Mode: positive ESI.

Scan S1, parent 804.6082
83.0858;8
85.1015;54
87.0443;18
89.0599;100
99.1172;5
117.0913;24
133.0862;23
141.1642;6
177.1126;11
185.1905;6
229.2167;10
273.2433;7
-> Likely formula C40H82O14 ([M+NH4]+, ion C40H86NO14+). Likely class: Organooxygen compounds. Confidence 0.89. RT 401 s.
Candidates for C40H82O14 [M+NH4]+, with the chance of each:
- CCCCCCCCCCCCCCOCCOCCOCCOCCOCCOCCOCCOCCOCCOCCOCCOCCOCCO, p=0.49
- other, p=0.51
Fragment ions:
- 273.2433: C16H33O3+
- 229.2167: C14H29O2+
- 185.1905: C12H25O+
- 177.1126: C8H17O4+
- 141.1642: C10H21+
- 133.0862: C6H13O3+
- 117.0913: C6H13O2+
- 99.1172: C7H15+
- 89.0599: C4H9O2+
- 87.0443: C4H7O2+
- 85.1015: C6H13+
- 83.0858: C6H11+

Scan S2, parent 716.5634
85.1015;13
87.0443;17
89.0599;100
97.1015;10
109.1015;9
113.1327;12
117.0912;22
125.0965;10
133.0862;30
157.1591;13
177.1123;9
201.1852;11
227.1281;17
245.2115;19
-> Small ions: 157.1591 C10H21O+, 133.0862 C6H13O3+, 125.0965 C8H13O+, 117.0912 C6H13O2+, 113.1327 C8H17+, 109.1015 C8H13+, 97.1015 C7H13+, 89.0599 C4H9O2+, 87.0443 C4H7O2+, 85.1015 C6H13+. No formula scored well. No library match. RT 401 s.

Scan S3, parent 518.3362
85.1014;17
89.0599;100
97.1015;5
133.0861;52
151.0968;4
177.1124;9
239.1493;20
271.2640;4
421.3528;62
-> Likely CCCCCCCCCCCCCOCCOCCOCCOCCOCCOS(=O)(=O)O or a close isomer (C23H48O9S, [M+NH4]+). Likely class: Organic sulfuric acids and derivatives. Confidence 0.70. RT 389 s.
Candidates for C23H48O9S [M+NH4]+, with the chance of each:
- CCCCCCCCCCCCCOCCOCCOCCOCCOCCOS(=O)(=O)O, p=0.70
- other, p=0.30
Fragment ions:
- 421.3528: C23H49O6+ (loss of H3NO3S)
- 271.2640: C17H35O2+
- 239.1493: C10H23O6+
- 177.1124: C8H17O4+
- 151.0968: C6H15O4+
- 133.0861: C6H13O3+
- 97.1015: C7H13+
- 89.0599: C4H9O2+
- 85.1014: C6H13+

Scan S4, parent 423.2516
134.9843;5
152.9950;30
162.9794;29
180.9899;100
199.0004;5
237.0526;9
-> Tentatively dibutyl 2-dibutoxyphosphorylbutanedioate, CCCCOC(=O)CC(C(=O)OCCCC)P(=O)(OCCCC)OCCCC (C20H39O7P, [M+H]+). Likely class: Organic phosphonic acids and derivatives. Confidence 0.64. RT 404 s.
Candidates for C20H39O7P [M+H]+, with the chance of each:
- dibutyl 2-dibutoxyphosphorylbutanedioate, CCCCOC(=O)CC(C(=O)OCCCC)P(=O)(OCCCC)OCCCC, p=0.64
- other, p=0.36
Fragment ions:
- 237.0526: C8H14O6P+ (loss of C12H26O)
- 199.0004: C4H8O7P+
- 180.9899: C4H6O6P+
- 162.9794: C4H4O5P+
- 152.9950: C3H6O5P+
- 134.9843: C3H4O4P+

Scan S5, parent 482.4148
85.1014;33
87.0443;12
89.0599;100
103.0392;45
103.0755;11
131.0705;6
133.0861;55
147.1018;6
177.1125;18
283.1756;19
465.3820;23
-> Small ions: 147.1018 C7H15O3+, 133.0861 C6H13O3+, 131.0705 C6H11O3+, 103.0755 C5H11O2+, 103.0392 C4H7O3+, 89.0599 C4H9O2+, 87.0443 C4H7O2+, 85.1014 C6H13+. No formula scored well. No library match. RT 395 s.

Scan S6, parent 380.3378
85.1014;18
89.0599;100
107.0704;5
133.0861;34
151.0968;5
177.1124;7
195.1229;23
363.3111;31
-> Likely 3,6,9,12-Tetraoxatetracosan-1-ol, CCCCCCCCCCCCOCCOCCOCCOCCO or a close isomer (C20H42O5, [M+NH4]+). Likely class: Organooxygen compounds. Confidence 0.83. RT 396 s.
Candidates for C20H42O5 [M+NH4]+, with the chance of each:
- 3,6,9,12-Tetraoxatetracosan-1-ol, CCCCCCCCCCCCOCCOCCOCCOCCO, p=0.83
- 2-[2-[2-[2-(3-methylundecoxy)ethoxy]ethoxy]ethoxy]ethanol, CCCCCCCCC(C)CCOCCOCCOCCOCCO, p=0.06
- other, p=0.11
Fragment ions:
- 363.3111: C20H43O5+ (loss of NH3)
- 195.1229: C8H19O5+ (loss of C12H27N)
- 151.0968: C6H15O4+
- 107.0704: C4H11O3+
- 85.1014: C6H13+

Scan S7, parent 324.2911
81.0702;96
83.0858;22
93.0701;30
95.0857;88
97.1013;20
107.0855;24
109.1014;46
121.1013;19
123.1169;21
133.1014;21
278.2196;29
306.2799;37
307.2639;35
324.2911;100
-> Likely formula C20H37NO2 ([M+H]+, ion C20H38NO2+). Confidence 0.96. RT 388 s.
Fragment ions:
- 324.2911: precursor
- 307.2639: C20H35O2+ (loss of NH3)
- 306.2799: C20H36NO+ (loss of H2O)
- 133.1014: C10H13+ (loss of C10H25NO2)
- 123.1169: C9H15+
- 121.1013: C9H13+
- 109.1014: C8H13+
- 107.0855: C8H11+
- 97.1013: C7H13+
- 95.0857: C7H11+
- 93.0701: C7H9+
- 83.0858: C6H11+
- 81.0702: C6H9+

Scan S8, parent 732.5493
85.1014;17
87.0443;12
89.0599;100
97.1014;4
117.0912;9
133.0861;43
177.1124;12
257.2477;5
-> [M+NH4]+ of C36H74O13; a weak lead is CCCCCCCCCCCCOCCOCCOCCOCCOCCOCCOCCOCCOCCOCCOCCOCCO or something close to it. Likely class: Organooxygen compounds. Confidence 0.55. RT 389 s.
Candidates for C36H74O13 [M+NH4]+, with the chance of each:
- CCCCCCCCCCCCOCCOCCOCCOCCOCCOCCOCCOCCOCCOCCOCCOCCO, p=0.55
- other, p=0.45
Fragment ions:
- 257.2477: C16H33O2+
- 177.1124: C8H17O4+
- 133.0861: C6H13O3+
- 117.0912: C6H13O2+
- 97.1014: C7H13+
- 89.0599: C4H9O2+
- 87.0443: C4H7O2+
- 85.1014: C6H13+

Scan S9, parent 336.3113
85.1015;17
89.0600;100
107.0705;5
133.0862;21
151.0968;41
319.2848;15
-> Likely Triethylene Glycol Monododecyl Ether, CCCCCCCCCCCCOCCOCCOCCO or a close isomer (C18H38O4, [M+NH4]+). Likely class: Organooxygen compounds. Confidence 0.72. RT 398 s.
Candidates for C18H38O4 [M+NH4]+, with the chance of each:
- Triethylene Glycol Monododecyl Ether, CCCCCCCCCCCCOCCOCCOCCO, p=0.72
- 2-[2-[2-(10-methylundecoxy)ethoxy]ethoxy]ethanol, CC(C)CCCCCCCCCOCCOCCOCCO, p=0.06
- 2-[2-[2-(3-methylundecoxy)ethoxy]ethoxy]ethanol, CCCCCCCCC(C)CCOCCOCCOCCO, p=0.05
- 2-[2-[2-(9-methylundecoxy)ethoxy]ethoxy]ethanol, CCC(C)CCCCCCCCOCCOCCOCCO, p=0.04
- 2-[2-[2-(5-methylundecoxy)ethoxy]ethoxy]ethanol, CCCCCCC(C)CCCCOCCOCCOCCO, p=0.03
- other, p=0.10
Fragment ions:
- 319.2848: C18H39O4+ (loss of NH3)
- 151.0968: C6H15O4+ (loss of C12H27N)
- 107.0705: C4H11O3+
- 85.1015: C6H13+

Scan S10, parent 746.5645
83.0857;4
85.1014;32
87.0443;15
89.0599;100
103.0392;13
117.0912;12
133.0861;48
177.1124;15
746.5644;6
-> [M+NH4]+ of C37H76O13; a weak lead is CCCCCCCCCCCCCOCCOCCOCCOCCOCCOCCOCCOCCOCCOCCOCCOCCO or something close to it. Confidence 0.50. RT 390 s.
Candidates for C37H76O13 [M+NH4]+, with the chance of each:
- CCCCCCCCCCCCCOCCOCCOCCOCCOCCOCCOCCOCCOCCOCCOCCOCCO, p=0.37
- CC(C)CCCCCCCCCCOCCOCCOCCOCCOCCOCCOCCOCCOCCOCCOCCOCCO, p=0.04
- other, p=0.59
Fragment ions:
- 746.5644: precursor
- 177.1124: C8H17O4+
- 133.0861: C6H13O3+
- 117.0912: C6H13O2+
- 103.0392: C4H7O3+
- 89.0599: C4H9O2+
- 87.0443: C4H7O2+
- 85.1014: C6H13+
- 83.0857: C6H11+

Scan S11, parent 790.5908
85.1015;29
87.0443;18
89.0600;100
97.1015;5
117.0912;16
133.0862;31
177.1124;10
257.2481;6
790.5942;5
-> Likely formula C39H80O14 ([M+NH4]+, ion C39H84NO14+). Confidence 0.83. RT 398 s.
Candidates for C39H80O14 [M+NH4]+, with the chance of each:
- CCCCCCCCCCCCCOCCOCCOCCOCCOCCOCCOCCOCCOCCOCCOCCOCCOCCO, p=0.45
- CC(C)CCCCCCCCCCOCCOCCOCCOCCOCCOCCOCCOCCOCCOCCOCCOCCOCCO, p=0.05
- other, p=0.50
Fragment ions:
- 790.5942: precursor
- 257.2481: C16H33O2+
- 177.1124: C8H17O4+
- 133.0862: C6H13O3+
- 117.0912: C6H13O2+
- 97.1015: C7H13+
- 89.0600: C4H9O2+
- 87.0443: C4H7O2+
- 85.1015: C6H13+

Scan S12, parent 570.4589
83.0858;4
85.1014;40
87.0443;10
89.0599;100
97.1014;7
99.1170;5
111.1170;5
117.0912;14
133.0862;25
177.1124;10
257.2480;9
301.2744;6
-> Likely formula C29H60O9 ([M+NH4]+, ion C29H64NO9+). Likely class: Organooxygen compounds. Confidence 1.00. RT 405 s.
Candidates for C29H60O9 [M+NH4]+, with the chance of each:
- CCCCCCCCCCCCCOCCOCCOCCOCCOCCOCCOCCOCCO, p=0.24
- CCCCCCCCCCCCOCCOCCOCCOCCOCCOCCOCCOCCOC, p=0.04
- CC(C)CCCCCCCCCCOCCOCCOCCOCCOCCOCCOCCOCCO, p=0.03
- other, p=0.69
Fragment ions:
- 301.2744: C18H37O3+
- 257.2480: C16H33O2+
- 177.1124: C8H17O4+
- 133.0862: C6H13O3+
- 117.0912: C6H13O2+
- 111.1170: C8H15+
- 99.1170: C7H15+
- 97.1014: C7H13+
- 89.0599: C4H9O2+
- 87.0443: C4H7O2+
- 85.1014: C6H13+
- 83.0858: C6H11+

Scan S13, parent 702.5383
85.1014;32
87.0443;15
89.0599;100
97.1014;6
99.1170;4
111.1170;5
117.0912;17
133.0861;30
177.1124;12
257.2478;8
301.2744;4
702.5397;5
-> Likely formula C35H72O12 ([M+NH4]+, ion C35H76NO12+). Confidence 0.79. RT 401 s.
Candidates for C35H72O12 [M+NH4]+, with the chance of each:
- CCCCCCCCCCCCCOCCOCCOCCOCCOCCOCCOCCOCCOCCOCCOCCO, p=0.47
- CC(C)CCCCCCCCCCOCCOCCOCCOCCOCCOCCOCCOCCOCCOCCOCCO, p=0.04
- other, p=0.49
Fragment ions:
- 702.5397: precursor
- 301.2744: C18H37O3+
- 257.2478: C16H33O2+
- 177.1124: C8H17O4+
- 133.0861: C6H13O3+
- 117.0912: C6H13O2+
- 111.1170: C8H15+
- 99.1170: C7H15+
- 97.1014: C7H13+
- 89.0599: C4H9O2+
- 87.0443: C4H7O2+
- 85.1014: C6H13+

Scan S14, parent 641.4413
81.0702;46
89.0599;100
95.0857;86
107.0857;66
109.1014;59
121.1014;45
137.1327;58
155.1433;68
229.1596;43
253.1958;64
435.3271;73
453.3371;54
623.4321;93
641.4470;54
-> Neutral losses: H2O to 623.4321. Small ions: 155.1433 C10H19O+, 137.1327 C10H17+, 121.1014 C9H13+, 109.1014 C8H13+, 107.0857 C8H11+, 95.0857 C7H11+, 89.0599 C4H9O2+, 81.0702 C6H9+. No formula scored well. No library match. RT 403 s.

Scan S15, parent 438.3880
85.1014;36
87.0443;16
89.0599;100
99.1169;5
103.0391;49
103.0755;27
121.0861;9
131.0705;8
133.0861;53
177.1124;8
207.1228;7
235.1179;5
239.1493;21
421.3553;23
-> Small ions: 133.0861 C6H13O3+, 131.0705 C6H11O3+, 121.0861 C5H13O3+, 103.0755 C5H11O2+, 103.0391 C4H7O3+, 89.0599 C4H9O2+, 87.0443 C4H7O2+, 85.1014 C6H13+. No formula scored well. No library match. RT 396 s.

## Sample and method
Source given for the study: Homo sapiens
Acquired on: Q Exactive
Sample: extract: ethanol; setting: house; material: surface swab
Study: Homechem LCMS data
